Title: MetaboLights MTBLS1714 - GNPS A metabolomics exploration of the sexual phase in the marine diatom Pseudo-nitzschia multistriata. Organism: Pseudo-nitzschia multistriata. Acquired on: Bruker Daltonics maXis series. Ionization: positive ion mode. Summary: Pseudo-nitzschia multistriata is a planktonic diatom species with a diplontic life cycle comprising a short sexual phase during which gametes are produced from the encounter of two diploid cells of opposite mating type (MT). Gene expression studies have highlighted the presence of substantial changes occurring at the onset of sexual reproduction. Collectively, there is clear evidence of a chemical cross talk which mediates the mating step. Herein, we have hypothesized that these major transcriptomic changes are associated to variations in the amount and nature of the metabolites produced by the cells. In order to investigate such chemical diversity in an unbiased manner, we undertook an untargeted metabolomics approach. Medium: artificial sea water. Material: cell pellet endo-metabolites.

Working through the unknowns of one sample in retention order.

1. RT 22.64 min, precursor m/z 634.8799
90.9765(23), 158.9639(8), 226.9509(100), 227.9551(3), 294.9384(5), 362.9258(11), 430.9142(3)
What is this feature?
Reads as inorganic or metal-containing ion.

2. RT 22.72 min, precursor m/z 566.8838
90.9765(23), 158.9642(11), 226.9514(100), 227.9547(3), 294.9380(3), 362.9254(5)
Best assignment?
Reads as inorganic or metal-containing ion.

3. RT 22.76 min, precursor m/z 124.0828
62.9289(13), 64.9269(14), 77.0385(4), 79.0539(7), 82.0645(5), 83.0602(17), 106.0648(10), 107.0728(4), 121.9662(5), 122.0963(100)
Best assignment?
No annotation.

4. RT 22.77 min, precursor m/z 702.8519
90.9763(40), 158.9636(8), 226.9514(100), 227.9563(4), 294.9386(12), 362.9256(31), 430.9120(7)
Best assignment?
Likely salt cluster ion: C7H14O21P2Na9+.

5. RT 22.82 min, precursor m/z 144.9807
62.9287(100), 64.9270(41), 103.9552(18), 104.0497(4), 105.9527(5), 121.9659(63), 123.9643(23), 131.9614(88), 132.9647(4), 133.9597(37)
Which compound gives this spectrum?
Reads as inorganic or metal-containing ion.

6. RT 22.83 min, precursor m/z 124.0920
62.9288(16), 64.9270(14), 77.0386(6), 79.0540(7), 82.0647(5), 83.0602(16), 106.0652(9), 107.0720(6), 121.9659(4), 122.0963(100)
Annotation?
Unknown.

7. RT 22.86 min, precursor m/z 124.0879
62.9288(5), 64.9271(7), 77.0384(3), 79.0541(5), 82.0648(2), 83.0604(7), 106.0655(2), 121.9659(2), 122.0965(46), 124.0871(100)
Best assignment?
Best ion formula, uncertain: C6H10N3+.

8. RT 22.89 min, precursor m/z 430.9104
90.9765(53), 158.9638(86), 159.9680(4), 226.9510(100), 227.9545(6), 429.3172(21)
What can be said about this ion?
Reads as inorganic or metal-containing ion.

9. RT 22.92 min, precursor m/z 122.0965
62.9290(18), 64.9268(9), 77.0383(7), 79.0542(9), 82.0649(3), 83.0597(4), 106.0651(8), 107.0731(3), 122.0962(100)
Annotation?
Likely formula C8H11N ([M+H]+, ion C8H12N+).

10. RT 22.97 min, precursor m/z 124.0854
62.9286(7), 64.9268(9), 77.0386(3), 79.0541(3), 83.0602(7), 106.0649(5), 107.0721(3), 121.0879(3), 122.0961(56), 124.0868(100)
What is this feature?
Low-mass fragments fit 83.0602 C4H7N2+, 79.0541 C6H7+, 77.0386 C6H5+.

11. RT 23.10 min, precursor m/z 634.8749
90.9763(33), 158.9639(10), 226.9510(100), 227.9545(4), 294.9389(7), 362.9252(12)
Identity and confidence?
Reads as inorganic or metal-containing ion.

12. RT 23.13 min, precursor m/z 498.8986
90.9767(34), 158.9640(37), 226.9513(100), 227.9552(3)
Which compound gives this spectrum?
Reads as inorganic or metal-containing ion.

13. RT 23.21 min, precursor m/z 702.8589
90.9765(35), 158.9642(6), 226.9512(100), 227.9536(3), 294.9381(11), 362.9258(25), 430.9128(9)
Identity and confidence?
Likely salt cluster ion: C7H14O21P2Na9+. This scan alone may not settle the call.

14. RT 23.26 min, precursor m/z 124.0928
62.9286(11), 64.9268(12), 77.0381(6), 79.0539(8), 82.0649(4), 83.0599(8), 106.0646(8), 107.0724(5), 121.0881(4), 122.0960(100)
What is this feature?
Unassigned.

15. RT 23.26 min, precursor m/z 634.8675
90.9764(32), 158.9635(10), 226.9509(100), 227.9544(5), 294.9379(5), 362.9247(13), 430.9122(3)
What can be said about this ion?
Reads as inorganic or metal-containing ion.

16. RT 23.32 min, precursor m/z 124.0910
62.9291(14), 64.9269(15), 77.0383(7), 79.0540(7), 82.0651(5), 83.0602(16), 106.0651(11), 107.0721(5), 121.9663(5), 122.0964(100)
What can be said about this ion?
Unknown.

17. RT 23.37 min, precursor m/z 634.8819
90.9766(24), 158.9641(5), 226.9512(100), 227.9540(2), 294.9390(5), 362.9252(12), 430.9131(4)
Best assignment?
Reads as inorganic or metal-containing ion.

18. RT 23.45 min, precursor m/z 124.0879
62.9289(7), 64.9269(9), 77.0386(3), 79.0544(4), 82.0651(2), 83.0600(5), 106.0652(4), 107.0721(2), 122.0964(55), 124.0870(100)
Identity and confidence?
Best ion formula, uncertain: C6H10N3+.

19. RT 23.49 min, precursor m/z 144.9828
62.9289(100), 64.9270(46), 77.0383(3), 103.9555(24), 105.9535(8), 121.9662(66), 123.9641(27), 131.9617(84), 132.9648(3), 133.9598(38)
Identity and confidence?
Reads as inorganic or metal-containing ion.

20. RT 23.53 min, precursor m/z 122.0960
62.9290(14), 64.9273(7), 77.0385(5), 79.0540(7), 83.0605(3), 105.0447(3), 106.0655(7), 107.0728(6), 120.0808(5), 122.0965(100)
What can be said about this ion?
Likely formula C8H11N ([M+H]+, ion C8H12N+).

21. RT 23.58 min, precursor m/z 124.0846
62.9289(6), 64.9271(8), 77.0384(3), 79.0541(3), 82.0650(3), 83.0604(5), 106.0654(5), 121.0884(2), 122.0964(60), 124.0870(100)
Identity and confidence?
Not annotated.

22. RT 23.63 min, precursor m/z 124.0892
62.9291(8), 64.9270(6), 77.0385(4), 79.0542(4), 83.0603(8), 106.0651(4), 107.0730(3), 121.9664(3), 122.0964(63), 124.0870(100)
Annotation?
Low-mass fragments fit 79.0542 C6H7+.

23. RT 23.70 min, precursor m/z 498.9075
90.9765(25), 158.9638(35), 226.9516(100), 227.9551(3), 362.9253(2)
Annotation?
Reads as inorganic or metal-containing ion.

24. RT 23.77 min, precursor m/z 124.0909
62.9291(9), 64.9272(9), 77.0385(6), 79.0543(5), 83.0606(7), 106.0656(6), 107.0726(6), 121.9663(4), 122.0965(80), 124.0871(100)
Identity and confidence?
Unassigned.

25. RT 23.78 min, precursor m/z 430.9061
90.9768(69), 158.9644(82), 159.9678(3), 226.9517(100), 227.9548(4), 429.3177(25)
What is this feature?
Reads as inorganic or metal-containing ion.

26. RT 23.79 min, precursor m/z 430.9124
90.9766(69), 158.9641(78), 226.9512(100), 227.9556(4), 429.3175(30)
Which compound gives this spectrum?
Reads as inorganic or metal-containing ion.

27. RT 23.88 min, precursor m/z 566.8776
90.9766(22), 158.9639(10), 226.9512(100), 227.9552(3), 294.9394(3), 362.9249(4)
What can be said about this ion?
Reads as inorganic or metal-containing ion.

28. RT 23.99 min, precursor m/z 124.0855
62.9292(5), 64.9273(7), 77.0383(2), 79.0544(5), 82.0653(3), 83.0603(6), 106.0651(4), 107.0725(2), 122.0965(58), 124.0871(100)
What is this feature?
Low-mass fragments fit 83.0603 C4H7N2+, 79.0544 C6H7+.

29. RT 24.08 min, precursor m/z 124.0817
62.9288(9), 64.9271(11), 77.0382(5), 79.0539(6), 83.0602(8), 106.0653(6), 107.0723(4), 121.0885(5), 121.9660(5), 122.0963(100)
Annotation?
No confident match or formula.

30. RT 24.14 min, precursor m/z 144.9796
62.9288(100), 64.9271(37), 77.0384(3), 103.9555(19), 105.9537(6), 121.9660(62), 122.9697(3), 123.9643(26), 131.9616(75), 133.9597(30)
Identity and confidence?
Reads as inorganic or metal-containing ion.

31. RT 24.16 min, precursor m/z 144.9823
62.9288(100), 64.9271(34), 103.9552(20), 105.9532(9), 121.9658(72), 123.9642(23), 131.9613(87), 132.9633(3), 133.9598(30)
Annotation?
Reads as inorganic or metal-containing ion.

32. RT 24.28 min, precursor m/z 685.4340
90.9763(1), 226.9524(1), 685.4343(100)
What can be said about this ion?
The ion is C42H63NaO4P+. Another ion of the same compound would help confirm this.

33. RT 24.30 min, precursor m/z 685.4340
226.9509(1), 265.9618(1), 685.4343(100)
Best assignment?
The ion is C42H63NaO4P+. Another ion of the same compound would help confirm this.

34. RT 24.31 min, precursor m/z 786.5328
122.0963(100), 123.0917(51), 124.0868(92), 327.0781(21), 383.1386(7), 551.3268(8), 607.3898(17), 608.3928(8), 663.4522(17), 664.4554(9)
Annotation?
Low-mass fragments fit 124.0868 C6H10N3+, 123.0917 C7H11N2+, 122.0963 C8H12N+.
